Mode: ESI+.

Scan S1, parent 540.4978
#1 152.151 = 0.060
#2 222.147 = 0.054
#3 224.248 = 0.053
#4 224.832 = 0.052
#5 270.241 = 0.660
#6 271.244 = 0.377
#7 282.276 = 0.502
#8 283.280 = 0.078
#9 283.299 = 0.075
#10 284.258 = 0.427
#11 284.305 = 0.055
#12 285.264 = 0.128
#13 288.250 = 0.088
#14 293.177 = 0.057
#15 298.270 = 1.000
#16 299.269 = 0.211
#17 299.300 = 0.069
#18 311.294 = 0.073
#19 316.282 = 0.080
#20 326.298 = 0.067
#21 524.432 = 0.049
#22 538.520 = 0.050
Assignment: Composition C33H66NO4+; not identified further. Much of the strong signal is not assigned to this ion. It comes off at 580 s.

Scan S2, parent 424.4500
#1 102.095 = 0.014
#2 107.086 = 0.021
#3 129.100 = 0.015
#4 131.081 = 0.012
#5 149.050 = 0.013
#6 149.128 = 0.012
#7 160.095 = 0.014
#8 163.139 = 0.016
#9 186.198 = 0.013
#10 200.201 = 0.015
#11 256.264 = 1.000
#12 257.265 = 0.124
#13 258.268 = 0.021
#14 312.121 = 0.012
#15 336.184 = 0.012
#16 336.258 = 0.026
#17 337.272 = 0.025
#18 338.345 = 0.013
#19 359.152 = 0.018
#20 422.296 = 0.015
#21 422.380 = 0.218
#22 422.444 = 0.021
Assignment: C28H58NO+; most likely C28H57NO as [M+H]+. No structure assigned. It comes off at 582 s.
Peak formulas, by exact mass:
- 256.264 C16H34NO+
Chance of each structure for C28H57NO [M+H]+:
- N-dodecylhexadecanamide, CCCCCCCCCCCCCCCC(=O)NCCCCCCCCCCCC: 0.20
- something else: 0.80

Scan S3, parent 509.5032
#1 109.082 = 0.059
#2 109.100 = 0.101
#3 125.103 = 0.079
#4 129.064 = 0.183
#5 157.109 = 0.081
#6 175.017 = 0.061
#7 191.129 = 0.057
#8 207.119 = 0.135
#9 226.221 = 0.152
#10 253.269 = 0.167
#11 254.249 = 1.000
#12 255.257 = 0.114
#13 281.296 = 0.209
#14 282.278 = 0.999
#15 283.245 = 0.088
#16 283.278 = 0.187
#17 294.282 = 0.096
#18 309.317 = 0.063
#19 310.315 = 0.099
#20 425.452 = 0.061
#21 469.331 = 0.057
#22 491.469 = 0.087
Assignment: C32H65N2O2+; most likely C32H64N2O2 as [M+H]+. No structure assigned. Class: Fatty Acyls. This scan alone may not settle the call. It comes off at 582 s.
Peak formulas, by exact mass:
- 109.100 C8H13+
- 254.249 C16H32NO+
- 281.296 C18H37N2+
- 282.278 C18H36NO+
- 309.317 C21H41O+
Chance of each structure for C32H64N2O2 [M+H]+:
- N-[2-(tetradecanoylamino)ethyl]hexadecanamide, CCCCCCCCCCCCCCCC(=O)NCCNC(=O)CCCCCCCCCCCCC: 0.45
- something else: 0.55

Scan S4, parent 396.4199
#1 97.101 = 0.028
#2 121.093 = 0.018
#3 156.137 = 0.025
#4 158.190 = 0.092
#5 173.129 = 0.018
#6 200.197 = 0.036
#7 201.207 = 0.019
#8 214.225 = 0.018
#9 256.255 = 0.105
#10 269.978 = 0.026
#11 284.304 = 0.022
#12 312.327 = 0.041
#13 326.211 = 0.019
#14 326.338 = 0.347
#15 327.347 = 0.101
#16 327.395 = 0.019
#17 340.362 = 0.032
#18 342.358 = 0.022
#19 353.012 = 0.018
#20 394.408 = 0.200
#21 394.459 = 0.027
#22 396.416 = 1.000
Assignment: Tentative composition C26H54NO+. It comes off at 583 s.

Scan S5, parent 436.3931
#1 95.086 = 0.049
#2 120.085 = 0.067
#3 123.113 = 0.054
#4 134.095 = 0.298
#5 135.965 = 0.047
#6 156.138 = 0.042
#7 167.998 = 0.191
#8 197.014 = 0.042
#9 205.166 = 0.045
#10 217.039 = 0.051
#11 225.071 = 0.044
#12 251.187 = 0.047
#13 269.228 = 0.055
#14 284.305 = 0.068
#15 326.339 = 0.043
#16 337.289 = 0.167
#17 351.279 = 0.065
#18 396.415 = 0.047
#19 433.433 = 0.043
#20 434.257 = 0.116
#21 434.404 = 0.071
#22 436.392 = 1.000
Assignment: Fragments with one fitting formula: 95.086 C7H11+. It comes off at 583 s.

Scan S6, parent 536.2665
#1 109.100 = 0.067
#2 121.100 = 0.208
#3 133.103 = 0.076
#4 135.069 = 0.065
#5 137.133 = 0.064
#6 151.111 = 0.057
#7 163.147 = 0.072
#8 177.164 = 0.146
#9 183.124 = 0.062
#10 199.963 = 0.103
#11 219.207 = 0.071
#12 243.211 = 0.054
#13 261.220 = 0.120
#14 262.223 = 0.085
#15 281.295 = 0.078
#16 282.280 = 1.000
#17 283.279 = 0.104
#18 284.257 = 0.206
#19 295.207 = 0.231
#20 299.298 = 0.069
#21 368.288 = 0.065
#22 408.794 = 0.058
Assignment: Fragments with one fitting formula: 137.133 C10H17+. It comes off at 584 s.

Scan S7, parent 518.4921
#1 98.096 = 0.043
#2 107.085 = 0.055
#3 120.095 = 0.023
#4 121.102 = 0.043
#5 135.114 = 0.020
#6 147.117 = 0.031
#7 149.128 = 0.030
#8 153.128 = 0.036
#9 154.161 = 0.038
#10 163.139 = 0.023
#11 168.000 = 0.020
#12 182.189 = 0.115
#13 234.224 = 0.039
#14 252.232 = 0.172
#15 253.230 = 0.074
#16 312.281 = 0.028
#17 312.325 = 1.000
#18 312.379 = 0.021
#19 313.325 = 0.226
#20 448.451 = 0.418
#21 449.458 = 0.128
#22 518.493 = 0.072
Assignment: C34H64NO2+; most likely C34H65NO3 as [M+H-H2O]+. No structure assigned. This scan alone may not settle the call. It comes off at 585 s.
Peak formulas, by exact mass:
- 98.096 C6H12N+
- 107.085 C8H11+
- 121.102 C9H13+
- 182.189 C12H24N+
- 252.232 C16H30NO+
- 312.325 C20H42NO+
- 448.451 C30H58NO+ (loss of C4H6O)
- 518.493 C34H64NO2+ precursor

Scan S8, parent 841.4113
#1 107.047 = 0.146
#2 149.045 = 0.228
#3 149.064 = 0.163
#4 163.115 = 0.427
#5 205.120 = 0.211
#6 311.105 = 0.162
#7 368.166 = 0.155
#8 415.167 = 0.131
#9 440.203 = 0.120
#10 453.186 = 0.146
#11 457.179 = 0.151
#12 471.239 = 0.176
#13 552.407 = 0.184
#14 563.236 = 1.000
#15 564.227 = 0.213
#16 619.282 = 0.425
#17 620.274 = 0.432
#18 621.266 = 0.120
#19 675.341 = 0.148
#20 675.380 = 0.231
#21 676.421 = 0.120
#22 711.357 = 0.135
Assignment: Tentative composition C49H61O12+. This scan alone may not settle the call. It comes off at 586 s.

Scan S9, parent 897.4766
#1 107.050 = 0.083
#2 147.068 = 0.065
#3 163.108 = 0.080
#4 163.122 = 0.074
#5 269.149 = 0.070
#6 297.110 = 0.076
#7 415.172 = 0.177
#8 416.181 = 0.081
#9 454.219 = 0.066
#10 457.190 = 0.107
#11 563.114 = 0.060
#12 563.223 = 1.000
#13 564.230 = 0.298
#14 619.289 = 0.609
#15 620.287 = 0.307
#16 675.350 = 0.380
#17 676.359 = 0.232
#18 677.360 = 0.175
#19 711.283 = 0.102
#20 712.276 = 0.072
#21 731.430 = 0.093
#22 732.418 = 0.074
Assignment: Tentative composition C53H69O12+. It comes off at 586 s.
Peak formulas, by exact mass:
- 107.050 C7H7O+
- 297.110 C18H17O4+
- 563.114 C29H23O12+
- 563.223 C32H35O9+
- 619.289 C36H43O9+
- 675.350 C40H51O9+
- 711.283 C41H43O11+
Chance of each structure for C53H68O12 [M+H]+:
- CC(C)(C)c1cc(CCC(=O)OCC(COC(=O)CCc2ccc(O)cc2)(COC(=O)CCc2ccc(O)cc2)COC(=O)CCc2cc(C(C)(C)C)c(O)c(C(C)(C)C)c2)ccc1O (in silico): 0.14
- something else: 0.86

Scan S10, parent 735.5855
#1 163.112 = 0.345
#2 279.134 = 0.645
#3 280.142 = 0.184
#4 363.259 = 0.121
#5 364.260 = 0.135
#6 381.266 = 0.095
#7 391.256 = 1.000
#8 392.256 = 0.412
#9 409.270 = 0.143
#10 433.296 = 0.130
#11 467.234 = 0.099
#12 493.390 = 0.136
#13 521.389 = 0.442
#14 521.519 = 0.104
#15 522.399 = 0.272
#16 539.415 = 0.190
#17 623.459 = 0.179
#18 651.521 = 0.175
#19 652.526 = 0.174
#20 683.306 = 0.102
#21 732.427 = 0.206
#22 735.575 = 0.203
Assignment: Formula candidates: C43H79N2O7+ 0.18. It comes off at 586 s.

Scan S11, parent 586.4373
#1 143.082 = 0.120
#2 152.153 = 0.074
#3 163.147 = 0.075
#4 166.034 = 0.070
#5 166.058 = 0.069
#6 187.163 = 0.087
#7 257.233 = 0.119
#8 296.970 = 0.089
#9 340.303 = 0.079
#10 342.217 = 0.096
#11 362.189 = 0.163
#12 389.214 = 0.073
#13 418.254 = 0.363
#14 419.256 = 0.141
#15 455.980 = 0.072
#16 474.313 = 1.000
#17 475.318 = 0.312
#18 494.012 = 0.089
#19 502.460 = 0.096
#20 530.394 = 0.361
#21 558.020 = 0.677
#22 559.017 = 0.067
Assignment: Tentative composition C36H61NO3P+. This scan alone may not settle the call. It comes off at 588 s.

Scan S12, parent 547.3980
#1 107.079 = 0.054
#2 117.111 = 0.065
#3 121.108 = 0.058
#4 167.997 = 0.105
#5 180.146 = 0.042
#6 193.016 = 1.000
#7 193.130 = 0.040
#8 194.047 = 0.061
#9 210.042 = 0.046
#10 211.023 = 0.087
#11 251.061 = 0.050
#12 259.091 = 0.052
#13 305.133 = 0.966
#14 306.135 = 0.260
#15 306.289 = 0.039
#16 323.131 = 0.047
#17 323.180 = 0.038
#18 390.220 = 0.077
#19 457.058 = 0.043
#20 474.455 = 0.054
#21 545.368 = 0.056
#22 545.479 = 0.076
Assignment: C33H55O6+; most likely C33H54O6 as [M+H]+. No structure assigned. Much of the strong signal is not assigned to this ion. It comes off at 591 s.

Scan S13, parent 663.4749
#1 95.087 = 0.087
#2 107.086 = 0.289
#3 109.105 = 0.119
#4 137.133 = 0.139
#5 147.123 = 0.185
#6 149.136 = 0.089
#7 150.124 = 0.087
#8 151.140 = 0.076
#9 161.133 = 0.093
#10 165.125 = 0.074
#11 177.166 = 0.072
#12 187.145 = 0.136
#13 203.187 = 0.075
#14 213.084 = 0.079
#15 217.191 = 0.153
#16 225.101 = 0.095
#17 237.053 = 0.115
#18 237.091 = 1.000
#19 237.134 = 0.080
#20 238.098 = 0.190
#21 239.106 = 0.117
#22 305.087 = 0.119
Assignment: Fragments with one fitting formula: 161.133 C12H17+, 147.123 C5H15N4O+, 137.133 C10H17+, 107.086 C8H11+, 95.087 C7H11+. It comes off at 592 s.

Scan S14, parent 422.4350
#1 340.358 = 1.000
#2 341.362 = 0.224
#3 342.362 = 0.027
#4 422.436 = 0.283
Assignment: [M+H]+ of C28H55NO; probably N-cyclohexyldocosanamide, CCCCCCCCCCCCCCCCCCCCCC(=O)NC1CCCCC1 or a near isomer. Class: Fatty Acyls. It comes off at 594 s.
Peak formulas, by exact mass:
- 340.358 C22H46NO+ (loss of C6H10)
- 422.436 C28H56NO+ precursor
Chance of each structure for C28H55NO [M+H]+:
- N-cyclohexyldocosanamide, CCCCCCCCCCCCCCCCCCCCCC(=O)NC1CCCCC1: 0.74
- something else: 0.26

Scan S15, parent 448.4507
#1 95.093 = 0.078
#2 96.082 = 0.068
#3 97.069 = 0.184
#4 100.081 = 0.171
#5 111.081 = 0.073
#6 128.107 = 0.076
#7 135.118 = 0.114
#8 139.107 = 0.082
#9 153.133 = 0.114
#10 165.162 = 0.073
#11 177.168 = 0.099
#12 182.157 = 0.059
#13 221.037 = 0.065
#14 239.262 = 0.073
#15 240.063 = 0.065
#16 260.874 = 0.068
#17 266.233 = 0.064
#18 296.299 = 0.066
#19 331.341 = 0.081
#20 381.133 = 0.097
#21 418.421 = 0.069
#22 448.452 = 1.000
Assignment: Fragments with one fitting formula: 135.118 C10H15+. It comes off at 596 s.

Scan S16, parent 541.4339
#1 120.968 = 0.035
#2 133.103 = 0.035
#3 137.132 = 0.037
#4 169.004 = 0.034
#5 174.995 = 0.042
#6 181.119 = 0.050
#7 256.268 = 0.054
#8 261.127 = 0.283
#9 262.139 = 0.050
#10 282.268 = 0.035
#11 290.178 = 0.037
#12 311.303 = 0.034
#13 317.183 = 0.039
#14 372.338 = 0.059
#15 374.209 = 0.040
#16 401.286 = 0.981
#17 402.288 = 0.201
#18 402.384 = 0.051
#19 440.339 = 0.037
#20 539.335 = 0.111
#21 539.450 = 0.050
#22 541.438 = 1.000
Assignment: Tentative composition C30H63NaO4P+. This ion alone may not settle the call. It comes off at 608 s.

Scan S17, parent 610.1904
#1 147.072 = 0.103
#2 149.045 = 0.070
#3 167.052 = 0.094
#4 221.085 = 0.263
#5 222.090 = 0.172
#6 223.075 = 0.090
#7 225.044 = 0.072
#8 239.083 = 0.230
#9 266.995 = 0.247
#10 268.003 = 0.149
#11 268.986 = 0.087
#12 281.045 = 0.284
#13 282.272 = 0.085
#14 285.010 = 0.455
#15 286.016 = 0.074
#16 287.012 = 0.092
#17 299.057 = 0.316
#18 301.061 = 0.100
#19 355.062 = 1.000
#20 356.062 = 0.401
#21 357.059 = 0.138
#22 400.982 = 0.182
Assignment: Likely siloxane background ion. This scan alone may not settle the call. It comes off at 609 s.

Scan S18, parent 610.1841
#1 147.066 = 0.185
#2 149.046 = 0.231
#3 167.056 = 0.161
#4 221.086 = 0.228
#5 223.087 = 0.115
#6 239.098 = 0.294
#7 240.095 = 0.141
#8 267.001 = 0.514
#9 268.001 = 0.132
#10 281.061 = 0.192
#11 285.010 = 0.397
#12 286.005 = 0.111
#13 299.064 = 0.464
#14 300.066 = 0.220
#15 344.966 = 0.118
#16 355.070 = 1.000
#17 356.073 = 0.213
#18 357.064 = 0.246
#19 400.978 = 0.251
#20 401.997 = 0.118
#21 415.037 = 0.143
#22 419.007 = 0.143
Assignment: Likely siloxane background ion. This scan alone may not settle the call. It comes off at 610 s.

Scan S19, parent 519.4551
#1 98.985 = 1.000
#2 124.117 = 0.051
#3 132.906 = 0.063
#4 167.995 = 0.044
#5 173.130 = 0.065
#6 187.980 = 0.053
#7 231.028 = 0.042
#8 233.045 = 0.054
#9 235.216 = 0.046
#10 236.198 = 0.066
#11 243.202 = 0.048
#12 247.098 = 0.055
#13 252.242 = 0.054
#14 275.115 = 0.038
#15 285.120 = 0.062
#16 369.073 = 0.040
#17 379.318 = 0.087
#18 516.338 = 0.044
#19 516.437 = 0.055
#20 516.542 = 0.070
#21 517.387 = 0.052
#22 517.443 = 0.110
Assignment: Tentative composition C30H64O4P+. This scan alone may not settle the call. It comes off at 612 s.
Peak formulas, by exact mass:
- 98.985 H4O4P+
Chance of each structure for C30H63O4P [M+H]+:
- tris-decyl phosphate, CCCCCCCCCCOP(=O)(OCCCCCCCCCC)OCCCCCCCCCC: 0.15
- something else: 0.85

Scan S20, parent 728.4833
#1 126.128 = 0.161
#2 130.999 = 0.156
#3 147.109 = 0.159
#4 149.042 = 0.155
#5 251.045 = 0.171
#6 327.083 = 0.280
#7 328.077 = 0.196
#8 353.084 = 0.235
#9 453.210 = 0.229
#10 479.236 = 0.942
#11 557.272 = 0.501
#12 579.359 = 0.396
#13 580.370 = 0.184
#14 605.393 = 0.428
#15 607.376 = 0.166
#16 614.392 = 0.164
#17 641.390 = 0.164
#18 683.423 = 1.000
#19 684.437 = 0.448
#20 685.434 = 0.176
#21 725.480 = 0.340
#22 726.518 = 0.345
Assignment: Losses from the precursor: C2H7N to 683.423. Fragments with one fitting formula: 126.128 C8H16N+. It comes off at 613 s.

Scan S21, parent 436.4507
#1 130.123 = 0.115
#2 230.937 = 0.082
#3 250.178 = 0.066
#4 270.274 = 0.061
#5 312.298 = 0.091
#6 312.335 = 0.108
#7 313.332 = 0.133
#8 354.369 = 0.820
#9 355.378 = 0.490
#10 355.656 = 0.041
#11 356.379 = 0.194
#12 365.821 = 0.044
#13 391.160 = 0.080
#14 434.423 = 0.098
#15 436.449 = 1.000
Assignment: Tentative composition C29H58NO+. This scan alone may not settle the call. It comes off at 614 s.

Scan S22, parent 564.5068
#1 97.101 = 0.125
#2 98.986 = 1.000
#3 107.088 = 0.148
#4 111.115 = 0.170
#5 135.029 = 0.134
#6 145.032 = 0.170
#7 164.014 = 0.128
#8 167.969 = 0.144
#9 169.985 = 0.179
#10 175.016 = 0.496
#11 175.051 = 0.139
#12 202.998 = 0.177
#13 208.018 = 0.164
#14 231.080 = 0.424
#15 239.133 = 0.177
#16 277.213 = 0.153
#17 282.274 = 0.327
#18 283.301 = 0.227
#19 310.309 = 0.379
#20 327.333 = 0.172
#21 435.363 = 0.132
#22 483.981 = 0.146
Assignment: Tentative composition C32H71NO4P+. This scan alone may not settle the call. It comes off at 615 s.

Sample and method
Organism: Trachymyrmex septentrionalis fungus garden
Instrument: maXis
Study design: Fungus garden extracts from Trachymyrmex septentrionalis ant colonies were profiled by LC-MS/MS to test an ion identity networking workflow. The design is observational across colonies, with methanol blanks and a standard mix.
Latitude and longitude as deposited: 33.01 N, 81.90 W
Material: fungus garden
Extract: dichloromethane-methanol 2:1
Method: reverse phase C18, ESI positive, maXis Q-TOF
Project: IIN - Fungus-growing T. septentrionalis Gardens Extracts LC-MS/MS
Tags: Trachymyrmex septentrionalis, Fungus-growing ants
